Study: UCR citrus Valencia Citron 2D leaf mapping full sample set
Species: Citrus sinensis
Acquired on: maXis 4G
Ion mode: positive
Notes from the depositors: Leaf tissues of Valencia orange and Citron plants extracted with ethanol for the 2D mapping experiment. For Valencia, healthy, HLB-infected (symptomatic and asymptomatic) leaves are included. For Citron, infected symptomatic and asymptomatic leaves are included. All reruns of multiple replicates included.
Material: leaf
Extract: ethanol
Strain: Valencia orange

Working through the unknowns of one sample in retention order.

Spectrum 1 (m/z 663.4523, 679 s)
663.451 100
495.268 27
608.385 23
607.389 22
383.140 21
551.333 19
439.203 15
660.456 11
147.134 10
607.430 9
[M+H]+ of C42H63O4P; a weak lead is Tris(2,4-di-tert-butylphenyl)phosphate, CC(C)(C)c1ccc(OP(=O)(Oc2ccc(C(C)(C)C)cc2C(C)(C)C)Oc2ccc(C(C)(C)C)cc2C(C)(C)C)c(C(C)(C)C)c1 or something close to it.

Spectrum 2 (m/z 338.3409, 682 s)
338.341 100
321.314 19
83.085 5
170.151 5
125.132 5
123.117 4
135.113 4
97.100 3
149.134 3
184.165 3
Composition C22H44NO+; not identified further.

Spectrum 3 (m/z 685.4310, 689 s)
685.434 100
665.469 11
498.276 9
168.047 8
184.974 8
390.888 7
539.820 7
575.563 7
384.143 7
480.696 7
Tentative composition C42H63NaO4P+. This ion alone may not settle the call.

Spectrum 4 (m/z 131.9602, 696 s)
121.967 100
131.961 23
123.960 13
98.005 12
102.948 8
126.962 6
Likely inorganic or metal-containing ion. This scan alone may not settle the call. Confidence 0.68.

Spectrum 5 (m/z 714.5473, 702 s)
262.251 100 C18H32N+
516.477 53 C34H62NO2+
696.542 50 C40H74NO8+ (H2O lost)
697.549 35
534.489 30 C34H64NO3+
133.098 25
250.256 23
535.496 22
263.248 20
312.269 16 C22H34N+
Probably HexCer 34:2;O3, C40H75NO9, as [M+H]+. Confidence 0.74.

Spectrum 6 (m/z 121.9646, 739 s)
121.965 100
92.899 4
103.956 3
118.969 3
Likely inorganic or metal-containing ion. This scan alone may not settle the call. Confidence 0.77.

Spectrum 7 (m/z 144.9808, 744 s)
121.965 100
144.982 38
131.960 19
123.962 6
Likely inorganic or metal-containing ion. Confidence 0.80.

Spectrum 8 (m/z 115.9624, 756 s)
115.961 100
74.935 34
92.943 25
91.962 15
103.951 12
Likely inorganic or metal-containing ion. This scan alone may not settle the call. Confidence 0.78.

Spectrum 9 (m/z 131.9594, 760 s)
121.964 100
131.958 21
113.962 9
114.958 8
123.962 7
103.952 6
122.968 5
Likely inorganic or metal-containing ion. This scan alone may not settle the call. Confidence 0.75.

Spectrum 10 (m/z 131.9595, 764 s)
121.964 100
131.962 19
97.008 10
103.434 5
Likely aluminium adduct ion: AlH2O5Na+. Confidence 0.51.

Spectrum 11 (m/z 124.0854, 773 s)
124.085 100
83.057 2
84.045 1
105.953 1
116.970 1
Tentative composition C4H11N3Na+. This scan alone may not settle the call.

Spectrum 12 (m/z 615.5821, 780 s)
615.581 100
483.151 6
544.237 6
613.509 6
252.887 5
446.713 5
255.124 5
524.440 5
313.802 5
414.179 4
Tentative composition C38H76N2NaO2+. This ion alone may not settle the call.

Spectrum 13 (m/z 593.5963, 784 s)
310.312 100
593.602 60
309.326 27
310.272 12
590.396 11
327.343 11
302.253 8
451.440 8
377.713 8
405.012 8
Candidate ion formulas, none certain: C38H77N2O2+ (37% of fragment height).

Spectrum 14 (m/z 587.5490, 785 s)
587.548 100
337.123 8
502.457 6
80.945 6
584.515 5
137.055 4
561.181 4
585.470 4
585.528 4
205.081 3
Tentative composition C36H72N2NaO2+. This ion alone may not settle the call.

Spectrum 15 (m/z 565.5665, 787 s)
565.566 100 C36H73N2O2+ (precursor)
282.278 48 C18H36NO+
310.311 47 C20H40NO+
327.338 20 C20H43N2O+
299.306 19 C18H39N2O+
309.327 13 C20H41N2+
281.294 12 C18H37N2+
311.313 10
300.311 6
283.279 6
[M+H]+ of C36H72N2O2; probably N-[2-(hexadecanoylamino)ethyl]octadecanamide, CCCCCCCCCCCCCCCCCC(=O)NCCNC(=O)CCCCCCCCCCCCCCC or a near isomer. Confidence 0.72.
Ranked candidates for C36H72N2O2 [M+H]+: N-[2-(hexadecanoylamino)ethyl]octadecanamide, CCCCCCCCCCCCCCCCCC(=O)NCCNC(=O)CCCCCCCCCCCCCCC, p=72% | something else, p=28%

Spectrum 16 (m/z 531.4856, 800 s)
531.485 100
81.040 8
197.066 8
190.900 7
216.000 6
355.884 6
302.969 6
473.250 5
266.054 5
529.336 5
Composition C32H64N2NaO2+; not identified further. This ion alone may not settle the call.

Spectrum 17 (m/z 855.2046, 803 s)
855.206 100 C42H40NaO18+ (precursor)
299.061 38 C9H15O11+
355.067 23 C15H15O10+
371.091 18
373.100 17
430.083 16
300.060 13
445.128 13
359.026 13
287.008 12
Tentative composition C42H40NaO18+. This scan alone may not settle the call. Confidence 0.71.

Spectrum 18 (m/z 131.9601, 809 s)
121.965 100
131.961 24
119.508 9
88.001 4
Likely inorganic or metal-containing ion. This scan alone may not settle the call. Confidence 0.72.

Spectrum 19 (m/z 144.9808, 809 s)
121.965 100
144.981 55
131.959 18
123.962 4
Likely inorganic or metal-containing ion. This scan alone may not settle the call. Confidence 0.77.

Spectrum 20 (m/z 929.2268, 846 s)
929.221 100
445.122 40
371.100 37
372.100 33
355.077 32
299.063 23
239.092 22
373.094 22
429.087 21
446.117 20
Likely siloxane background ion. This scan alone may not settle the call. Confidence 0.93.

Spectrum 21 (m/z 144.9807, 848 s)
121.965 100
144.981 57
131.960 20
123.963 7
Likely inorganic or metal-containing ion. Confidence 0.80.

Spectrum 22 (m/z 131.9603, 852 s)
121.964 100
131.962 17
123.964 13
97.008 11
Likely inorganic or metal-containing ion. This scan alone may not settle the call. Confidence 0.76.

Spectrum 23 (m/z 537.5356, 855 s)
282.280 100 C18H36NO+
537.537 27 C34H69N2O2+ (precursor)
299.304 21 C18H39N2O+
283.283 18
281.297 15
[M+H]+ of C34H68N2O2; a weak lead is N-[2-(hexadecanoylamino)ethyl]hexadecanamide, CCCCCCCCCCCCCCCC(=O)NCCNC(=O)CCCCCCCCCCCCCCC or something close to it. Class: Fatty Acyls. This scan alone may not settle the call. Confidence 0.59.
Ranked candidates for C34H68N2O2 [M+H]+: N-[2-(hexadecanoylamino)ethyl]hexadecanamide, CCCCCCCCCCCCCCCC(=O)NCCNC(=O)CCCCCCCCCCCCCCC, p=59% | something else, p=41%

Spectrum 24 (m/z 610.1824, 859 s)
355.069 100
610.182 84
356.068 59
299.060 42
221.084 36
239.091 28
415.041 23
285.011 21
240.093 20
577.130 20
Likely siloxane background ion. This scan alone may not settle the call. Confidence 0.93.

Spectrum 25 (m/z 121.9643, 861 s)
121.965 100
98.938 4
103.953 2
Likely inorganic or metal-containing ion. This scan alone may not settle the call. Confidence 0.76.

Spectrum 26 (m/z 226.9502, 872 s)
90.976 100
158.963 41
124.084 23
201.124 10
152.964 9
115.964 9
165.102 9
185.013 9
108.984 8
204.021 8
Likely salt cluster ion: C3HO4F3Na3+. This scan alone may not settle the call. Confidence 0.95.

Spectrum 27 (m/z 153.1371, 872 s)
153.137 100 C9H17N2+ (precursor)
109.076 11 C6H9N2+ (C3H8 lost)
136.084 7
Tentative composition C9H17N2+. This scan alone may not settle the call. Confidence 0.68.

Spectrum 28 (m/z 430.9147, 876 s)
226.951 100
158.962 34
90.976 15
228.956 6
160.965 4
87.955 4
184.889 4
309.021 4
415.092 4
Likely inorganic or metal-containing ion. Confidence 0.80.

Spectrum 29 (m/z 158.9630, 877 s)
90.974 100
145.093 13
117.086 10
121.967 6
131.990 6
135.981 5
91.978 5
Likely inorganic or metal-containing ion. Confidence 0.80.

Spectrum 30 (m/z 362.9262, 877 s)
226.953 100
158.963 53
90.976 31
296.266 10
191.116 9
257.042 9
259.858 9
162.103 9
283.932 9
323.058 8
Likely inorganic or metal-containing ion. Confidence 0.80.
